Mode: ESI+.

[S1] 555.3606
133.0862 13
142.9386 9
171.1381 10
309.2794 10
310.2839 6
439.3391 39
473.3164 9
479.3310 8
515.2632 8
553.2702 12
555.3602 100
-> Formula candidates: C27H52N2NaO8+ (73% of fragment height). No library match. Observed at 9.9 min.

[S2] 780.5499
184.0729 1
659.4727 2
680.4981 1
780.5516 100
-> Tentative composition C44H79NO8P+. Observed at 10.1 min.
Annotated peaks: 184.0729 C5H15NO4P+; 680.4981 C39H71NO6P+; 780.5516 C44H79NO8P+ precursor

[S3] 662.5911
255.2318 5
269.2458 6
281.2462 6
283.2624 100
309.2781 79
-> Formula candidates: C38H80NO7+ (91% of fragment height); C45H76NO2+ (91% of fragment height). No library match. Observed at 11.9 min.

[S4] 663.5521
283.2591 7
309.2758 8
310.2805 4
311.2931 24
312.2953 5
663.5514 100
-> Tentative composition C41H75O6+. Observed at 13.4 min.
Annotated peaks: 309.2758 C20H37O2+; 311.2931 C20H39O2+; 663.5514 C41H75O6+ precursor
Structure candidates for C41H74O6 [M+H]+, most likely first: CCCCCCCCCCCCCCCCCC(=O)OCCOCCOCCOCCOc1ccc(CCCCCCCCC)cc1: 0.24; not listed: 0.76

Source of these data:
Source given for the study: Homo sapiens
Instrument: maXis
Preparation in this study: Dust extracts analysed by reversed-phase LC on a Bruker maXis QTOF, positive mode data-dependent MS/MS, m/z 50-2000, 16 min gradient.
Sample metadata: material: child mattress dust; health: no asthma
Dataset: Mattress Dust
Keywords: asthma
Repository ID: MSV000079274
